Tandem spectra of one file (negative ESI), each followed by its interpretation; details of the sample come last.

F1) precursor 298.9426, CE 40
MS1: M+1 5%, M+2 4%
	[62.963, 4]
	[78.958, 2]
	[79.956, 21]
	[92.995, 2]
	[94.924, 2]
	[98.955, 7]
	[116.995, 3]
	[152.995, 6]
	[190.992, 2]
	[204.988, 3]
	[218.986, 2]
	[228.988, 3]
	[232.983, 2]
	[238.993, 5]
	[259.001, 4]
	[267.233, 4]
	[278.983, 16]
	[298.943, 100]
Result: Reads as inorganic or metal-containing ion. A better scan would help confirm this. Elutes at 7.0 min.

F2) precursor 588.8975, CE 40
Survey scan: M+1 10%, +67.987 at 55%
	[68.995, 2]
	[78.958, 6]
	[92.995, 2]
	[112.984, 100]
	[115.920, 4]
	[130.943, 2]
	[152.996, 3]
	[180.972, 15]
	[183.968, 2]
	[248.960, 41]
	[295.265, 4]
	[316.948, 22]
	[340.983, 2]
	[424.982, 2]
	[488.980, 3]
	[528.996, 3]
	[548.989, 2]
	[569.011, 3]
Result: Reads as inorganic or metal-containing ion. Elutes at 7.0 min.

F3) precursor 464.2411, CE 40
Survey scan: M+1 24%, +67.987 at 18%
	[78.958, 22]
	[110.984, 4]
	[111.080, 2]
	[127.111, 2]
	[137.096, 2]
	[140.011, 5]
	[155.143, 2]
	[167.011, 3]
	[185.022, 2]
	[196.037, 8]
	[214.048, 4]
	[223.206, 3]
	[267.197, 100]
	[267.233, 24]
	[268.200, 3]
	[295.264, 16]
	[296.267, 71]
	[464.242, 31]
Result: Likely the lipid PE 16:1 (C21H40NO8P, [M-H]-). Elutes at 7.0 min.
Annotated peaks: m/z 464.242 precursor; m/z 295.264 C19H35O2-; m/z 267.233 C17H31O2-; m/z 267.197 C16H27O3-; m/z 196.037 C5H11NO5P-; m/z 140.011 C2H7NO4P-; m/z 78.958 O3P-

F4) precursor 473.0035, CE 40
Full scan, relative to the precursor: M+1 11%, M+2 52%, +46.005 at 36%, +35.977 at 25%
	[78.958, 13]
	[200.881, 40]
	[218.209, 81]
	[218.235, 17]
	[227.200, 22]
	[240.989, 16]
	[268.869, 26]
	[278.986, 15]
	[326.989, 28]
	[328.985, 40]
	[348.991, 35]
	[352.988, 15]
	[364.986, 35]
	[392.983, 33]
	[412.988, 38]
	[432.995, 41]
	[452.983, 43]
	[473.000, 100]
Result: Reads as metal adduct ion. A better scan would help confirm this. Elutes at 7.0 min.

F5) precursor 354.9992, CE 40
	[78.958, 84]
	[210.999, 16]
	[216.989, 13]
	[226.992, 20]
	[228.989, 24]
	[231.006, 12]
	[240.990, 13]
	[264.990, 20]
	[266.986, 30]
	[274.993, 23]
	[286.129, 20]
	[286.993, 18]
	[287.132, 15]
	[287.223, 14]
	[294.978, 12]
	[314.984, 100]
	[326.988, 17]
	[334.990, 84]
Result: Precursor loses HF to 334.990. The spectrum may be mixed. Elutes at 7.0 min.

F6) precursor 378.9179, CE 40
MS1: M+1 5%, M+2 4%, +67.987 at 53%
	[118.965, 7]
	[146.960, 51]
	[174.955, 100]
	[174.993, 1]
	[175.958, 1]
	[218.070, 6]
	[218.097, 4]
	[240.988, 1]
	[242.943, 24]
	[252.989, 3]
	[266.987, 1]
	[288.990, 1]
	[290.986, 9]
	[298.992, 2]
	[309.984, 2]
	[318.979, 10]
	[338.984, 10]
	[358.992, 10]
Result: Reads as inorganic or metal-containing ion. Elutes at 7.0 min.

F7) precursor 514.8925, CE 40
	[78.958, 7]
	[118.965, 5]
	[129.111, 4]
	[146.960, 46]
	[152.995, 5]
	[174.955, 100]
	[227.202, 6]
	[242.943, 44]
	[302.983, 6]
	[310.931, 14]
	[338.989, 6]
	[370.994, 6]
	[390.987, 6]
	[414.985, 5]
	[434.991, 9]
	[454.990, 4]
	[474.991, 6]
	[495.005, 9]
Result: Reads as inorganic or metal-containing ion. A better scan would help confirm this. The spectrum may be mixed. Elutes at 7.0 min.

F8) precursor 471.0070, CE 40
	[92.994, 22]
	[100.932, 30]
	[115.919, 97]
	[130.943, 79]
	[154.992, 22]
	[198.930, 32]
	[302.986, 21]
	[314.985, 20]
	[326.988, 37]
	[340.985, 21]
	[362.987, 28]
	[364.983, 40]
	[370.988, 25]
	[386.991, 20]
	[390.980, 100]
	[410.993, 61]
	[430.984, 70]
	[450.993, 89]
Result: Reads as inorganic or metal-containing ion. A better scan would help confirm this. The spectrum may be mixed. Elutes at 7.0 min.

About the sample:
Sample origin: Edwardsiella tarda
Acquired on: Agilent 6470A
Treatment: control (no arginine)
Time: 5 h
Material: Bacterial cells
Strain: ATCC 15947
Medium: M9 minimal medium
Sample metadata: sample source: Wild-type
Project: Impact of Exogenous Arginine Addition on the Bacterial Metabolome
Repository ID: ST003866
